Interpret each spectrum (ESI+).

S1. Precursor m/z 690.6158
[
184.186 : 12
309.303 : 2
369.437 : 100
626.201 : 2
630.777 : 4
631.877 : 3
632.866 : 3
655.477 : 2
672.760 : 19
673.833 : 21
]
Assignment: Tentative composition C47H80NO2+. A better scan would help confirm this. Much of the strong signal is not assigned to this ion. tR 4320 s.

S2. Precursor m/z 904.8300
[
577.666 : 5 <C41H85+>
602.940 : 5
603.682 : 67 <C43H87+>
604.847 : 17
605.661 : 100 <C42H85O+>
606.653 : 2
607.669 : 6
631.694 : 6
887.955 : 15
]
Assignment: Ion C57H110NO6+, likely [M+NH4]+ of C57H106O6; structure open. Likely class: Glycerolipids. A better scan would help confirm this. tR 4437 s.

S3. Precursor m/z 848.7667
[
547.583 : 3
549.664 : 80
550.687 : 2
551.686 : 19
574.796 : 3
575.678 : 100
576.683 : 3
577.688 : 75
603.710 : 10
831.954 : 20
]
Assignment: Tentative composition C53H102NO6+. tR 4520 s.

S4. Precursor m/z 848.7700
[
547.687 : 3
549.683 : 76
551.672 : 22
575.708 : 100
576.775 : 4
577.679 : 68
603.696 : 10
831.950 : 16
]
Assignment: Tentative composition C53H102NO6+. tR 4325 s.

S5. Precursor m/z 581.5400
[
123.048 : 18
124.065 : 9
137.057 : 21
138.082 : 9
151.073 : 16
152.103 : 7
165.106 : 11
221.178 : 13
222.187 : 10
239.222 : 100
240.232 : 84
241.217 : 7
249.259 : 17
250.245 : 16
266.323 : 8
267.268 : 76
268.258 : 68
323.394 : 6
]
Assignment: Tentative composition C37H71O4+. The selected precursor is its M+2 isotope peak. tR 4315 s.

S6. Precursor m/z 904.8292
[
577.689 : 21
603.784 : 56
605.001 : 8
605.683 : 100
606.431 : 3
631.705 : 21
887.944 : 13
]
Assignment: Tentative composition C57H110NO6+. tR 4307 s.

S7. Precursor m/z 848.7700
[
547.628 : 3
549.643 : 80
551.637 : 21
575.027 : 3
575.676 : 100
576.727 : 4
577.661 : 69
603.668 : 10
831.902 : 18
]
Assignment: Tentative composition C53H102NO6+. tR 4390 s.

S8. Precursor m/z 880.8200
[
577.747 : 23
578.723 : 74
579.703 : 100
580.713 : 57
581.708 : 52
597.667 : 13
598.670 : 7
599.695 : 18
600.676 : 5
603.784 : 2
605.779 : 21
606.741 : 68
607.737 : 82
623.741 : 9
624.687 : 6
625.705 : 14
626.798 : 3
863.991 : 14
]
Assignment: The ion is C55H108NO6+. The selected precursor is its M+2 isotope peak. tR 4384 s.

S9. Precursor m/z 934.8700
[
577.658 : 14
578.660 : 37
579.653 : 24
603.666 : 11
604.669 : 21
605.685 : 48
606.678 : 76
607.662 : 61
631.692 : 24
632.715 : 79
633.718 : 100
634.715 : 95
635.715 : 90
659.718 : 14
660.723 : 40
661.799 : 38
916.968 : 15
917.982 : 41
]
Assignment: Tentative composition C59H114NO6+. The selected precursor is its M+2 isotope peak. tR 4353 s.

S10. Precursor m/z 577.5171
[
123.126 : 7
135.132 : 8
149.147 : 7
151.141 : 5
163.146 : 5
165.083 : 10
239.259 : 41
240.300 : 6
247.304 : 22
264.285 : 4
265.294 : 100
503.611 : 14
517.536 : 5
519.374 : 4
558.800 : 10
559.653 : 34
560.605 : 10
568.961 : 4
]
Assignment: The ion is C37H69O4+. A better scan would help confirm this. Much of the strong signal is not assigned to this ion. tR 4498 s.

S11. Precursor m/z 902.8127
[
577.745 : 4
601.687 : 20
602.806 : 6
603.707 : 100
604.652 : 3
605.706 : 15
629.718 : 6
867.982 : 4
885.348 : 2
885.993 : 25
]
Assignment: The ion is C57H108NO6+. tR 4523 s.

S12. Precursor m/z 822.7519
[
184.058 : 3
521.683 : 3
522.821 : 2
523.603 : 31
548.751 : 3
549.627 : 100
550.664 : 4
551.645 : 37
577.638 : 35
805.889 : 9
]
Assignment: Tentative composition C51H100NO6+. tR 4416 s.

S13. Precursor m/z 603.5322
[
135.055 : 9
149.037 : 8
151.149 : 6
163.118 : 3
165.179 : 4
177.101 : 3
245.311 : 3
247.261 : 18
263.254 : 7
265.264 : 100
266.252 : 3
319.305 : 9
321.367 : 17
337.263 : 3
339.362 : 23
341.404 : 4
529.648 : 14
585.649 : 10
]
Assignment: Tentative composition C39H71O4+. Much of the strong signal is not assigned to this ion. tR 4413 s.

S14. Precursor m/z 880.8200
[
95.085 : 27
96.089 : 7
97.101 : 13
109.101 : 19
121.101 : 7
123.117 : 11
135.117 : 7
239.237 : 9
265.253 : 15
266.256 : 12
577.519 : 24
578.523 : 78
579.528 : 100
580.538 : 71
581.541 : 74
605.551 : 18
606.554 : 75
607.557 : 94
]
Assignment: Low-mass fragments fit 135.117 C10H15+, 123.117 C9H15+, 121.101 C9H13+, 109.101 C8H13+, 97.101 C7H13+, 95.085 C7H11+. No formula scored well. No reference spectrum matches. tR 4307 s.

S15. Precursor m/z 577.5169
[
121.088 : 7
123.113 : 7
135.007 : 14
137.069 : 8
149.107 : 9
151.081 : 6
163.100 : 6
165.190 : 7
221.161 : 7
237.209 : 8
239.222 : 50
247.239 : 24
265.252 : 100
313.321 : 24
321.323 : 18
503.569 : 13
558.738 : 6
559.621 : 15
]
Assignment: Tentative composition C37H69O4+. tR 4423 s.

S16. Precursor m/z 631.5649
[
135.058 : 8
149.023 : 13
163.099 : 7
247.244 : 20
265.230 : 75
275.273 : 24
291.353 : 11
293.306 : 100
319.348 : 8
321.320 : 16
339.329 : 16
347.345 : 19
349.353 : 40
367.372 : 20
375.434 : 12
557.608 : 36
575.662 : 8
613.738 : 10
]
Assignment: The ion is C41H75O4+. A better scan would help confirm this. Much of the strong signal is not assigned to this ion. tR 4317 s.

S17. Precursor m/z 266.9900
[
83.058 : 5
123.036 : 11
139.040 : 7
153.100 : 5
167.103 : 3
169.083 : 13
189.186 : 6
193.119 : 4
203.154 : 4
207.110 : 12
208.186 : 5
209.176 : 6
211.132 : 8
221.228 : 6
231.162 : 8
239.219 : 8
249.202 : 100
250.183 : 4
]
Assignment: Reads as inorganic or metal-containing ion. A better scan would help confirm this. tR 4551 s.

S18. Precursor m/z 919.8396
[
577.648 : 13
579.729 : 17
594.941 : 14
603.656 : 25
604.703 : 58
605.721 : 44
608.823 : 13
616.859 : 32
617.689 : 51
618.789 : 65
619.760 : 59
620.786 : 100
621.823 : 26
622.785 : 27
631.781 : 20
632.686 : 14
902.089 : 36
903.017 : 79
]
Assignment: Tentative composition C57H111N2O6+. This ion alone may not settle the call. tR 4310 s.

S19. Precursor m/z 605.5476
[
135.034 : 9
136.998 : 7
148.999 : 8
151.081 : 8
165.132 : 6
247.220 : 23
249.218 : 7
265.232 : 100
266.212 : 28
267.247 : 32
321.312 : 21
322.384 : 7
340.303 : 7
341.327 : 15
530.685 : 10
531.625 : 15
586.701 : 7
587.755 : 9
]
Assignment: The ion is C39H73O4+. A better scan would help confirm this. Much of the strong signal is not assigned to this ion. tR 4377 s.

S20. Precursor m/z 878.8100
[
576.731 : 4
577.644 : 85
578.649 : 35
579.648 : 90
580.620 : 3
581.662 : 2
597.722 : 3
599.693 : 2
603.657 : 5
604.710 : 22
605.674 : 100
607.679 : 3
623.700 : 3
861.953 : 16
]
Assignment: The ion is C55H108NO6+. A better scan would help confirm this. tR 4521 s.

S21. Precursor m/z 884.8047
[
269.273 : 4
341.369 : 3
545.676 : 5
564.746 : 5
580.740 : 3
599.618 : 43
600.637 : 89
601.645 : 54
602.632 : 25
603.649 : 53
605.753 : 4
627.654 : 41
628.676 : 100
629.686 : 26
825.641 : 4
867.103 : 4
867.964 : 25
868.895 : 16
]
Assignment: Tentative composition C57H106NO5+. tR 4333 s.

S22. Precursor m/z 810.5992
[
183.992 : 100 <C7H5O4P+•>
184.947 : 2
526.455 : 2
537.614 : 3
551.630 : 2
626.760 : 4
627.705 : 8
749.875 : 2
750.669 : 35
751.652 : 35
752.668 : 17
]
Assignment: Tentative composition C46H85NO8P+. Likely class: Glycerophospholipids. tR 4494 s.

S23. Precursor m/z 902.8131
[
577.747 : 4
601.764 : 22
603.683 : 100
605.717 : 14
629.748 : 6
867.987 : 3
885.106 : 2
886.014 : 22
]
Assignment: Tentative composition C57H108NO6+. tR 4391 s.

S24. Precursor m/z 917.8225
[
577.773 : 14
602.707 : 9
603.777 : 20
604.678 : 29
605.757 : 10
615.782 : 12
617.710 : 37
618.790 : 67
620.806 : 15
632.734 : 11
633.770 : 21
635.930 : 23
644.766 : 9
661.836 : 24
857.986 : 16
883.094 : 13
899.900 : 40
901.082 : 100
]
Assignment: Tentative composition C57H109N2O6+. This ion alone may not settle the call. tR 4386 s.

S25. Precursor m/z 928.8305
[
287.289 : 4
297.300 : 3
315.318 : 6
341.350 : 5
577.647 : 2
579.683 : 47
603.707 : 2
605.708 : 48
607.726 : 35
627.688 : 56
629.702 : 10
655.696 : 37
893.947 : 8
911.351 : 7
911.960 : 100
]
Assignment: Tentative composition C59H110NO6+. tR 4307 s.

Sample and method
Organism: Papio anubis
MS platform: LTQ Orbitrap Velos (Thermo Scientific)
Sample: material: fetal cardiac tissue
Dataset: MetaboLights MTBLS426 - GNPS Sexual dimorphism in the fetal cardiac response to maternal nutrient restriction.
